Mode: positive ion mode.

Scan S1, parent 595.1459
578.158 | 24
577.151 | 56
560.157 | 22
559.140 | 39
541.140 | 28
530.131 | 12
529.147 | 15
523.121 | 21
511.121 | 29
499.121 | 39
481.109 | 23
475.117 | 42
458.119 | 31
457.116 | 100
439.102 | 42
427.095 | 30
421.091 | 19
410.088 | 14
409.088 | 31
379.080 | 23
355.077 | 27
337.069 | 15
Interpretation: Tentative composition C30H27O13+. This spectrum alone may not be enough to confirm it. Estimated probability 0.58. Elutes at 4.3 min.
Assigned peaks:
  541.140 C27H25O12+ (C3H2O lost)
  523.121 C27H23O11+ (C3H4O2 lost)
  511.121 C26H23O11+ (C4H4O2 lost)
  499.121 C25H23O11+ (C5H4O2 lost)
  481.109 C25H21O10+
  457.116 C23H21O10+
  439.102 C23H19O9+
  427.095 C29H15O4+
  421.091 C23H17O8+
  409.088 C22H17O8+
  379.080 C21H15O7+
  355.077 C19H15O7+
  337.069 C19H13O6+
Chance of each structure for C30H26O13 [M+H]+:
  Tiliroside, O=C(C=Cc1ccc(O)cc1)OCC1OC(Oc2c(-c3ccc(O)cc3)oc3cc(O)cc(O)c3c2=O)C(O)C(O)C1O (21%)
  other (79%)

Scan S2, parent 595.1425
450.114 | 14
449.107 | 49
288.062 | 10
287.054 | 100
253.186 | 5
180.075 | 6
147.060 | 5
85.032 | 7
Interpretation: C30H27O13+; most likely C30H26O13 as [M+H]+. No structure assigned. Likely class: Flavonoids. Estimated probability 0.72. Elutes at 5.7 min.
Assigned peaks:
  287.054 C15H11O6+
Chance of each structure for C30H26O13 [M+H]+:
  Tiliroside, O=C(C=Cc1ccc(O)cc1)OCC1OC(Oc2c(-c3ccc(O)cc3)oc3cc(O)cc(O)c3c2=O)C(O)C(O)C1O (10%)
  buddlenoid A, O=C(C=Cc1ccc(O)cc1)OCC1OC(Oc2cc(O)c3c(=O)c(O)c(-c4ccc(O)cc4)oc3c2)C(O)C(O)C1O (5%)
  O=C(C=Cc1ccc(O)cc1)OCC1OC(Oc2cc3c(O)cc(=O)cc-3oc2-c2ccc(O)c(O)c2)C(O)C(O)C1O (4%)
  7-O-(4-Hydroxycinnamoyl) astragalin, O=C(C=Cc1ccc(O)cc1)Oc1cc(O)c2c(=O)c(OC3OC(CO)C(O)C(O)C3O)c(-c3ccc(O)cc3)oc2c1 (3%)
  other (78%)

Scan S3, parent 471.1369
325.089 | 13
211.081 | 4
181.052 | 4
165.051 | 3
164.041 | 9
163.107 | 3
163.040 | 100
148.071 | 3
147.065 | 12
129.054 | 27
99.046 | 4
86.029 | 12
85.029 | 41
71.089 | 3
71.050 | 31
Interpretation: Likely metal adduct ion. Estimated probability 0.58. Elutes at 5.9 min.

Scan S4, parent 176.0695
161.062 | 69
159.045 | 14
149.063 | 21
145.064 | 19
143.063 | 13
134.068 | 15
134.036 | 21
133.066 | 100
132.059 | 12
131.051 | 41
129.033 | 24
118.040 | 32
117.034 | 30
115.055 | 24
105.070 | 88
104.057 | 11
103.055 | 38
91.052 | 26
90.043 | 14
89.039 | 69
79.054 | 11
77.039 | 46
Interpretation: Tentative composition C10H10NO2+. Estimated probability 0.76. Elutes at 7.1 min.
Assigned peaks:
  159.045 C10H7O2+ (NH3 lost)
  133.066 C9H9O+ (HNCO lost)
  131.051 C9H7O+ (CH3NO lost)
  129.033 C9H5O+ (CH5NO lost)
  117.034 C8H5O+ (C2H5NO lost)
  115.055 C9H7+ (CH3NO2 lost)
  105.070 C8H9+ (C2HNO2 lost)
  103.055 C8H7+ (C2H3NO2 lost)
  91.052 C7H7+ (C3H3NO2 lost)
  89.039 C7H5+ (C3H5NO2 lost)
  79.054 C6H7+ (C4H3NO2 lost)
  77.039 C6H5+ (C4H5NO2 lost)

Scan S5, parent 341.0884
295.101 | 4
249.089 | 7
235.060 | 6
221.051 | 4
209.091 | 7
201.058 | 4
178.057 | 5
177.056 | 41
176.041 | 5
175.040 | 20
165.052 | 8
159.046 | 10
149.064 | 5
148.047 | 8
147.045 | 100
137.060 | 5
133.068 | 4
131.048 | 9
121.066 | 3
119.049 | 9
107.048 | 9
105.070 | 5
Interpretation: C15H17O9+; most likely C15H16O9 as [M+H]+. No structure assigned. Estimated probability 0.80. Elutes at 7.2 min.
Assigned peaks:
  235.060 C12H11O5+
  177.056 C10H9O3+
  175.040 C10H7O3+
  147.045 C9H7O2+
  137.060 C8H9O2+
  131.048 C9H7O+
  119.049 C8H7O+
  107.048 C7H7O+
  105.070 C8H9+

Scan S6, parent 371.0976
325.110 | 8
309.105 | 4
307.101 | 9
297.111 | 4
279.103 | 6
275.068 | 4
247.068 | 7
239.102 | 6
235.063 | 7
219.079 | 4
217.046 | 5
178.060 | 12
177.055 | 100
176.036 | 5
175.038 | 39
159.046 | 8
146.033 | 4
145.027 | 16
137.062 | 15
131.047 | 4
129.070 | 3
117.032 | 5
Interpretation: Tentative composition C16H19O10+. A better scan would help confirm this. Estimated probability 0.76. Elutes at 7.4 min.
Assigned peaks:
  235.063 C12H11O5+
  177.055 C10H9O3+
  175.038 C10H7O3+
  145.027 C9H5O2+
  117.032 C8H5O+

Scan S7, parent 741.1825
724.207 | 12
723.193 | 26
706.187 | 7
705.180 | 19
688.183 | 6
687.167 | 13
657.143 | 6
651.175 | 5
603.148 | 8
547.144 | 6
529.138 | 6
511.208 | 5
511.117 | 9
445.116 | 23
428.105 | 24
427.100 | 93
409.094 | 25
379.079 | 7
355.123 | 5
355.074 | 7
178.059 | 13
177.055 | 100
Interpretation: Tentative composition C32H37O20+. Estimated probability 0.64. Elutes at 8.1 min.
Assigned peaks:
  657.143 C31H29O16+ (CH8O4 lost)
  603.148 C25H31O17+
  427.100 C22H19O9+
  355.123 C13H23O11+
  177.055 C10H9O3+

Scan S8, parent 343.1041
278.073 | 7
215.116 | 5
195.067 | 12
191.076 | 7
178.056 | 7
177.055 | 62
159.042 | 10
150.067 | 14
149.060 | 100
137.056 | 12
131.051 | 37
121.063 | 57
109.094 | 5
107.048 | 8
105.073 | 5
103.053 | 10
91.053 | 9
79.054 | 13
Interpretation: Tentative composition C15H19O9+. Estimated probability 0.57. Elutes at 9.0 min.
Assigned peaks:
  177.055 C10H9O3+
  149.060 C9H9O2+
  121.063 C8H9O+
  107.048 C7H7O+
  103.053 C8H7+
  91.053 C7H7+
  79.054 C6H7+

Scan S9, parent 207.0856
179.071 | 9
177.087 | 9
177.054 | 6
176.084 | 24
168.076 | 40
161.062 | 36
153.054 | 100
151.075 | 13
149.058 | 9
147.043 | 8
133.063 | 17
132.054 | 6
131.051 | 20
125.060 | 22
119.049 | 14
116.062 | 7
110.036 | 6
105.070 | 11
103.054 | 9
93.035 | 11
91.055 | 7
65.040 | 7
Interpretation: Reads as calcium adduct ion (CaC8H18NONa+). Estimated probability 0.61. Elutes at 12.7 min.

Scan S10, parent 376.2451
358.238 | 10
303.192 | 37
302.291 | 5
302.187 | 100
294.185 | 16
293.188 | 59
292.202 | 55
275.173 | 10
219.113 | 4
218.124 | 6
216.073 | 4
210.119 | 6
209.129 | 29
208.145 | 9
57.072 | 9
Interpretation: Tentative composition C22H34NO4+. A better scan would help confirm this. Estimated probability 0.77. Elutes at 12.8 min.
Assigned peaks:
  358.238 C22H32NO3+ (H2O lost)
  294.185 C20H24NO+ (C2H10O3 lost)
  293.188 C21H25O+ (CH9NO3 lost)

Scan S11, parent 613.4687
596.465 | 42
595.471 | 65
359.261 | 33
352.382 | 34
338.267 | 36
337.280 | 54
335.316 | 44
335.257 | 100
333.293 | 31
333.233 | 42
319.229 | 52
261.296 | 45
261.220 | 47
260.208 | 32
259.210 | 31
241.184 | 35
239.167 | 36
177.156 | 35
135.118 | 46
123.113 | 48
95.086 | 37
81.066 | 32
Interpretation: Tentative composition C35H65O8+. A better scan would help confirm this. Elutes at 23.5 min.

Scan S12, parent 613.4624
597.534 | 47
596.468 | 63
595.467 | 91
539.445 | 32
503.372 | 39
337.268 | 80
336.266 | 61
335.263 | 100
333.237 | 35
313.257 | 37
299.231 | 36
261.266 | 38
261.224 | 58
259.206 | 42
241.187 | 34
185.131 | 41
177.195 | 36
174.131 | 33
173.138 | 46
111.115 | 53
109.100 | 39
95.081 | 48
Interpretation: Tentative composition C35H65O8+. A better scan would help confirm this. Elutes at 23.5 min.

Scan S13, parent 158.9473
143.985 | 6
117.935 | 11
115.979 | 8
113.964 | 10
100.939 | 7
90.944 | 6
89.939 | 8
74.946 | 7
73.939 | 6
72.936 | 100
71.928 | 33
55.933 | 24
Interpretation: Likely inorganic or metal-containing ion. Estimated probability 0.80. Elutes at 27.7 min.

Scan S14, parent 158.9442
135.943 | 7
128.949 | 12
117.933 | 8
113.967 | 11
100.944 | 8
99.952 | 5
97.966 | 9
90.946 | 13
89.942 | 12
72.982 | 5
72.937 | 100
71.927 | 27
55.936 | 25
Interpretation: Likely inorganic or metal-containing ion. Estimated probability 0.80. Elutes at 27.9 min.

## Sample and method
Sample origin: Eremophila spathulata
Mass spectrometer: micrOTOF-Q II
This injection: material: leaf extract; phylogenetic clade: h11; setting: eremean
Dataset: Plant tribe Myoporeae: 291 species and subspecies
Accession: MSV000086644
